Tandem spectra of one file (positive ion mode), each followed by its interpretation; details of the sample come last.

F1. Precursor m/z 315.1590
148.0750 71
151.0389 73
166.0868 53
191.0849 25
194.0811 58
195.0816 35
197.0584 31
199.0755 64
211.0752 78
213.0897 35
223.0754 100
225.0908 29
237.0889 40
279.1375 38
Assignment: C19H23O4+; most likely C19H22O4 as [M+H]+. No structure assigned. (p = 0.91). It comes off at 4.4 min.
Annotated peaks: 279.1375 C19H19O2+; 237.0889 C16H13O2+; 225.0908 C15H13O2+; 213.0897 C14H13O2+; 211.0752 C14H11O2+; 199.0755 C13H11O2+; 197.0584 C13H9O2+; 195.0816 C14H11O+; 151.0389 C8H7O3+

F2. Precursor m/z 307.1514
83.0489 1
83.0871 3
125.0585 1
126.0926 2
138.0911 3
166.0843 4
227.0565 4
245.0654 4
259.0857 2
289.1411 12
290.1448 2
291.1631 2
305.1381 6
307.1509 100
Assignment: Best ion formula, uncertain: C15H24NaO5+. A better scan would help confirm this. It comes off at 4.2 min.

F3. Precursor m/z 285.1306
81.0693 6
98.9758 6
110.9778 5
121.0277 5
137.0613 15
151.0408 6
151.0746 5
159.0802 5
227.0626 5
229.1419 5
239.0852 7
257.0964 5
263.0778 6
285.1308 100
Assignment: Likely the lipid MG 9:1;O2 (C12H22O6, [M+Na]+). Another ion of the same compound would help confirm this. (p = 0.72). It comes off at 4.0 min.
Annotated peaks: 285.1308 precursor; 159.0802 C11H11O+; 151.0408 C8H7O3+; 137.0613 C8H9O2+

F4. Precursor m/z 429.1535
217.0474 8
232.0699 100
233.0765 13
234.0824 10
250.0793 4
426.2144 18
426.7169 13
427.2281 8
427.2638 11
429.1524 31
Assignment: Tentatively COc1cc(C(O)C(CO)Oc2c(OC)cc(C=CCO)cc2OC)ccc1O (C21H26O8, [M+Na]+). (p = 0.54). It comes off at 4.2 min.
Annotated peaks: 429.1524 precursor; 233.0765 C11H14NaO4+
Chance of each structure for C21H26O8 [M+Na]+: COc1cc(C(O)C(CO)Oc2c(OC)cc(C=CCO)cc2OC)ccc1O: 54%; COc1ccc(C(O)C(CO)Oc2c(OC)cc(C=CCO)cc2OC)cc1O: 4%; something else: 42%

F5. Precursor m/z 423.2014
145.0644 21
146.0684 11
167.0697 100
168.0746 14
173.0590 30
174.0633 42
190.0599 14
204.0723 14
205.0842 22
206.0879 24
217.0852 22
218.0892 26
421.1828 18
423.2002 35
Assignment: Best ion formula, uncertain: C22H31O8+. Another ion of the same compound would help confirm this. (p = 0.71). It comes off at 4.1 min.
Annotated peaks: 423.2002 precursor; 217.0852 C13H13O3+; 205.0842 C12H13O3+; 173.0590 C11H9O2+; 167.0697 C9H11O3+; 145.0644 C10H9O+

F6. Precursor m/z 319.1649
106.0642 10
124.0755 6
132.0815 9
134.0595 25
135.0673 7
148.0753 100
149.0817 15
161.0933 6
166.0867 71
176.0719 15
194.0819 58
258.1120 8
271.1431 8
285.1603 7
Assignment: C17H23N2O4+; most likely C17H22N2O4 as [M+H]+. No structure assigned. (p = 0.86). It comes off at 4.4 min.
Annotated peaks: 271.1431 C16H19N2O2+; 258.1120 C15H16NO3+; 194.0819 C10H12NO3+; 176.0719 C10H10NO2+; 166.0867 C9H12NO2+; 161.0933 C6H13N2O3+; 149.0817 C6H13O4+; 148.0753 C9H10NO+; 134.0595 C8H8NO+; 132.0815 C9H10N+; 124.0755 C7H10NO+; 106.0642 C7H8N+

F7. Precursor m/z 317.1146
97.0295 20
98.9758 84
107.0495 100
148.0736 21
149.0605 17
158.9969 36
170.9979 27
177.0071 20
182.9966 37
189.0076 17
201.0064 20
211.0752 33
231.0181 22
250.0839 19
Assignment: Likely calcium adduct ion: CaC12H23NO6+. (p = 0.56). It comes off at 4.7 min.

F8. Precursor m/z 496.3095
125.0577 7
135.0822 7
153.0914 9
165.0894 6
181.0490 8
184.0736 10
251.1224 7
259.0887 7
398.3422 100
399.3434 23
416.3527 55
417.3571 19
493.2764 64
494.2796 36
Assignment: Best ion formula, uncertain: C27H46NO5S+. Class: Steroids and steroid derivatives. (p = 0.65). It comes off at 4.7 min.
Annotated peaks: 416.3527 C27H46NO2+; 398.3422 C27H44NO+; 181.0490 C9H9O4+; 165.0894 C10H13O2+; 153.0914 C9H13O2+

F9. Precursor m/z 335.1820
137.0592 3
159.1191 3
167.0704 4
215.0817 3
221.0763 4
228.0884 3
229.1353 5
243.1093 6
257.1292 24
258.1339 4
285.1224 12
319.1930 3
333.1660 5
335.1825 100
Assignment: Best ion formula, uncertain: C17H28NaO5+. A better scan would help confirm this. It comes off at 4.5 min.

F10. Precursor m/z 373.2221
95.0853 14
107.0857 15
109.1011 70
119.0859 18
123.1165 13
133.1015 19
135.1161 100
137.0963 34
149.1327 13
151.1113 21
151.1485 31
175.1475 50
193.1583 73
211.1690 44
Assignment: C19H33O7+; most likely C19H32O7 as [M+H]+. No structure assigned. Class: Fatty Acyls. (p = 0.97). It comes off at 4.2 min.
Annotated peaks: 211.1690 C13H23O2+; 193.1583 C13H21O+; 175.1475 C13H19+; 151.1485 C11H19+; 151.1113 C10H15O+; 149.1327 C11H17+; 137.0963 C9H13O+; 135.1161 C10H15+; 133.1015 C10H13+; 123.1165 C9H15+; 119.0859 C9H11+; 109.1011 C8H13+; 107.0857 C8H11+; 95.0853 C7H11+
Chance of each structure for C19H32O7 [M+H]+: CC1=CC(=O)CC(C)(C)C1CCC(C)OC1OC(CO)C(O)C(O)C1O: 12%; something else: 88%

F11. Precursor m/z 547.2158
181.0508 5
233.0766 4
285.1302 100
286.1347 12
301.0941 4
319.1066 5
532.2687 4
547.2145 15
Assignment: Best ion formula, uncertain: C26H36NaO11+. A better scan would help confirm this. (p = 0.71). It comes off at 4.0 min.
Annotated peaks: 547.2145 precursor; 301.0941 C13H17O8+; 233.0766 C11H14NaO4+; 181.0508 C9H9O4+

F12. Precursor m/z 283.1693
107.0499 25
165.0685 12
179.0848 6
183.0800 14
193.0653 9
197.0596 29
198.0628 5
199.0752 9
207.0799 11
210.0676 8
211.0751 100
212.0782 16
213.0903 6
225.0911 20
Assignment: Best ion formula, uncertain: C19H23O2+. (p = 0.64). It comes off at 4.7 min.
Annotated peaks: 225.0911 C15H13O2+; 213.0903 C14H13O2+; 211.0751 C14H11O2+; 199.0752 C13H11O2+; 197.0596 C13H9O2+; 183.0800 C13H11O+; 179.0848 C14H11+; 165.0685 C13H9+; 107.0499 C7H7O+

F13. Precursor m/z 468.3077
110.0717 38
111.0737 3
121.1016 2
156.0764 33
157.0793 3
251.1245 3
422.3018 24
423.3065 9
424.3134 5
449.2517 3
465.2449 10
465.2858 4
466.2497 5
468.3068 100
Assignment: C24H42N3O6+; most likely C24H41N3O6 as [M+H]+. No structure assigned. (p = 0.74). It comes off at 4.6 min.
Annotated peaks: 468.3068 precursor; 424.3134 C23H42N3O4+; 422.3018 C23H40N3O4+; 251.1245 C9H19N2O6+; 156.0764 C6H10N3O2+; 121.1016 C9H13+; 110.0717 C5H8N3+
Chance of each structure for C24H41N3O6 [M+H]+: CCCCCCCCC1OOC(CCCCCCCC(=O)NC(Cc2cnc[nH]2)C(=O)O)O1 (in silico): 11%; something else: 89%

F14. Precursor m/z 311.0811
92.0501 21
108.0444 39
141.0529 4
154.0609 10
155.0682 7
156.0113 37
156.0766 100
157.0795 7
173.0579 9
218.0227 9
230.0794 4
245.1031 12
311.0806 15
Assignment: [M+H]+ of C12H14N4O4S, probably Sulfadimethoxine, COc1cc(NS(=O)(=O)c2ccc(N)cc2)nc(OC)n1. Class: Benzene and substituted derivatives. (p = 0.79). It comes off at 4.5 min.
Annotated peaks: 311.0806 precursor; 245.1031 C12H13N4O2+; 218.0227 C6H8N3O4S+; 156.0766 C6H10N3O2+; 156.0113 C6H6NO2S+; 154.0609 C6H8N3O2+; 108.0444 C6H6NO+; 92.0501 C6H6N+
Chance of each structure for C12H14N4O4S [M+H]+: Sulfadimethoxine, COc1cc(NS(=O)(=O)c2ccc(N)cc2)nc(OC)n1: 79%; sulphamoprine, COc1cc(OC)nc(NS(=O)(=O)c2ccc(N)cc2)n1: 9%; Sulfadoxine, COc1ncnc(NS(=O)(=O)c2ccc(N)cc2)c1OC: 5%; something else: 7%

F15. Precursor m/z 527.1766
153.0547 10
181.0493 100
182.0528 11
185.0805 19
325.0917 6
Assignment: [M+H]+ of C24H30O13; a weak lead is COc1cc(C(=O)OCC2OC(Oc3cc(OC)c(OC)c(OC)c3)C(O)C(O)C2O)cc(OC)c1O or something close to it. Class: Tannins. (p = 0.53). It comes off at 4.3 min.
Annotated peaks: 325.0917 C15H17O8+; 185.0805 C9H13O4+; 181.0493 C9H9O4+; 153.0547 C8H9O3+
Chance of each structure for C24H30O13 [M+H]+: COc1cc(C(=O)OCC2OC(Oc3cc(OC)c(OC)c(OC)c3)C(O)C(O)C2O)cc(OC)c1O: 12%; COc1cc(OC)c(OC2OC(COC(=O)c3cc(OC)c(O)c(OC)c3)C(O)C(O)C2O)c(OC)c1 (in silico): 4%; something else: 84%

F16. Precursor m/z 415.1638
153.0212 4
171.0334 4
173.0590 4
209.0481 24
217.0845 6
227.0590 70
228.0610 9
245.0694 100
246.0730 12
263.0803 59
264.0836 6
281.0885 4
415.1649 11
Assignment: Likely metal adduct ion. A better scan would help confirm this. (p = 0.73). It comes off at 4.1 min.

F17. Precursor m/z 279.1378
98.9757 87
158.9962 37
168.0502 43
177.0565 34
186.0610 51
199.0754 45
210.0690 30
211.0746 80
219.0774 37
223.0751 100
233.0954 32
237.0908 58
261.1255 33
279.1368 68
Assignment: C19H19O2+; most likely C19H18O2 as [M+H]+. No structure assigned. (p = 0.78). It comes off at 4.4 min.
Annotated peaks: 279.1368 precursor; 261.1255 C19H17O+; 237.0908 C16H13O2+; 233.0954 C17H13O+; 223.0751 C15H11O2+; 211.0746 C14H11O2+; 199.0754 C13H11O2+

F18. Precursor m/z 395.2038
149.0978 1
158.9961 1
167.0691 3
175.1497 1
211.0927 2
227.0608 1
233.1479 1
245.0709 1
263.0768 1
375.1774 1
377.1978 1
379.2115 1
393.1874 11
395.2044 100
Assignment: Composition C19H32NaO7+; not identified further. Another ion of the same compound would help confirm this. It comes off at 4.2 min.

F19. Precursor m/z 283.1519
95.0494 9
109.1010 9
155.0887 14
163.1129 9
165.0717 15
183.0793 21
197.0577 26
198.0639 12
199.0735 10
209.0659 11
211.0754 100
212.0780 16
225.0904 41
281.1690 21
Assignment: Best ion formula, uncertain: C19H21O2+. What was isolated is the M+2 isotope of that ion. (p = 0.62). It comes off at 4.4 min.

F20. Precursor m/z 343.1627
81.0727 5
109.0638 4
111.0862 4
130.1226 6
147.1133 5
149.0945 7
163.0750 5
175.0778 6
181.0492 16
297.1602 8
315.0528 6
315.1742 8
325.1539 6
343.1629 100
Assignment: Best ion formula, uncertain: C17H24N2NaO4+. A better scan would help confirm this. (p = 0.73). It comes off at 4.5 min.
Annotated peaks: 343.1629 precursor; 325.1539 C17H22N2NaO3+; 297.1602 C16H22N2NaO2+; 163.0750 C10H11O2+; 130.1226 C7H16NO+

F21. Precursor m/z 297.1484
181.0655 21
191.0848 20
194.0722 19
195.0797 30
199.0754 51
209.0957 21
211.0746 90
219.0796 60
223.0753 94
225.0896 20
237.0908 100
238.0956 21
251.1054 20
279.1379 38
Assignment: C19H21O3+; most likely C19H20O3 as [M+H]+. No structure assigned. (p = 0.87). It comes off at 4.4 min.
Annotated peaks: 279.1379 C19H19O2+; 251.1054 C17H15O2+; 237.0908 C16H13O2+; 225.0896 C15H13O2+; 223.0753 C15H11O2+; 219.0796 C16H11O+; 211.0746 C14H11O2+; 209.0957 C15H13O+; 199.0754 C13H11O2+; 195.0797 C14H11O+; 191.0848 C15H11+; 181.0655 C13H9O+

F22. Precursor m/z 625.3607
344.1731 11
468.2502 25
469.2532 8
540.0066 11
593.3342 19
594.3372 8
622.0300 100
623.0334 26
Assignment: Composition C34H49N4O7+; not identified further. A better scan would help confirm this. Much of the strong signal is not assigned to this ion. It comes off at 4.7 min.

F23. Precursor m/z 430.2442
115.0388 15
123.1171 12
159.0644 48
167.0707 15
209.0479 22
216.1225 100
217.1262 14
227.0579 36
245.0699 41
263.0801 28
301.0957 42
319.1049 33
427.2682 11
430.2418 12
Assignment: [M+H]+ of C21H35NO8; a weak lead is COC(=O)CCC(=O)OCCN1C(C)(C)CC(OC(=O)CCC(=O)OC)CC1(C)C or something close to it. (p = 0.51). It comes off at 4.0 min.
Annotated peaks: 430.2418 precursor; 216.1225 C10H18NO4+; 167.0707 C9H11O3+; 159.0644 C7H11O4+; 123.1171 C9H15+; 115.0388 C5H7O3+
Chance of each structure for C21H35NO8 [M+H]+: COC(=O)CCC(=O)OCCN1C(C)(C)CC(OC(=O)CCC(=O)OC)CC1(C)C: 34%; CC1(C)CC(OC(=O)CCCC(=O)O)CC(C)(C)N1CCOC(=O)CCCC(=O)O (in silico): 7%; something else: 59%

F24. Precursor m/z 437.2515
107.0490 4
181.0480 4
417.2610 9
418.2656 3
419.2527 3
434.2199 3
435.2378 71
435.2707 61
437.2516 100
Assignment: Best ion formula, uncertain: C22H38NaO7+. A better scan would help confirm this. It comes off at 4.7 min.

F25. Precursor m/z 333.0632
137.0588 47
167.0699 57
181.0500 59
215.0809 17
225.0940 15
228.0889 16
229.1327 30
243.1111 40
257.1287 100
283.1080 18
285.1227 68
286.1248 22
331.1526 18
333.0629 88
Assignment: Composition C12H14N4NaO4S+; not identified further. Another ion of the same compound would help confirm this. It comes off at 4.5 min.

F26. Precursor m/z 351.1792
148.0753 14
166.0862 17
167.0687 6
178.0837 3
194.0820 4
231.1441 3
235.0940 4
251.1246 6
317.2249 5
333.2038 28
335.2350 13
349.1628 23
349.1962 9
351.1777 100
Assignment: Best ion formula, uncertain: C17H28NaO6+. A better scan would help confirm this. It comes off at 4.4 min.

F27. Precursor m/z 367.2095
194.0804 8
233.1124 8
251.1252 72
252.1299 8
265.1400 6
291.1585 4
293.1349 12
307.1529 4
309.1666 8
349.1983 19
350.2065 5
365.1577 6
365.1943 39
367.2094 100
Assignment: Best ion formula, uncertain: C18H32NaO6+. (p = 0.51). It comes off at 4.4 min.
Annotated peaks: 367.2094 precursor; 349.1983 C18H30NaO5+; 307.1529 C15H24NaO5+; 293.1349 C14H22NaO5+; 265.1400 C13H22NaO4+; 251.1252 C12H20NaO4+; 233.1124 C12H18NaO3+

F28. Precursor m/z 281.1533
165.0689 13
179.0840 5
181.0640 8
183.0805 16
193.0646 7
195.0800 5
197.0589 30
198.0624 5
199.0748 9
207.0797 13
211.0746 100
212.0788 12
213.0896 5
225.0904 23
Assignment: C19H21O2+; most likely C19H20O2 as [M+H]+. No structure assigned. (p = 0.77). It comes off at 4.5 min.
Annotated peaks: 225.0904 C15H13O2+; 213.0896 C14H13O2+; 211.0746 C14H11O2+; 207.0797 C15H11O+; 199.0748 C13H11O2+; 197.0589 C13H9O2+; 195.0800 C14H11O+; 193.0646 C14H9O+; 183.0805 C13H11O+; 181.0640 C13H9O+; 179.0840 C14H11+; 165.0689 C13H9+

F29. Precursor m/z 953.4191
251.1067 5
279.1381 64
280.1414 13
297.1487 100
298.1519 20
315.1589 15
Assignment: Best ion formula, uncertain: C50H65O18+. A better scan would help confirm this. (p = 0.85). It comes off at 4.3 min.
Annotated peaks: 315.1589 C19H23O4+; 297.1487 C19H21O3+; 279.1381 C19H19O2+; 251.1067 C17H15O2+
Chance of each structure for C25H32O9 [2M+H]+: OCC1OC(OC2CCc3ccc(O)c(c3)-c3cc(ccc3O)CCC(O)C2)C(O)C(O)C1O: 19%; something else: 81%

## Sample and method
Organism or sample type: Homo sapiens
Mass spectrometer: maXis
Preparation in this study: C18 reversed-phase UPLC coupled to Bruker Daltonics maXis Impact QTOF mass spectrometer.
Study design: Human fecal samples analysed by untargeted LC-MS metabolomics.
This injection: material: feces; method: C18 reversed-phase UPLC, Bruker maXis Impact QTOF
Title: ONR - Human- QTOF
Accession: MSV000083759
